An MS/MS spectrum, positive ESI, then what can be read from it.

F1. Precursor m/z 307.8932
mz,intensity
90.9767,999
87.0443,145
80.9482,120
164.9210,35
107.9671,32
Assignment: Likely inorganic or metal-containing ion. (p = 0.80). Elutes at 17 s.

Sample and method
Sample origin: Homo sapiens
Mass spectrometer: Q Exactive
This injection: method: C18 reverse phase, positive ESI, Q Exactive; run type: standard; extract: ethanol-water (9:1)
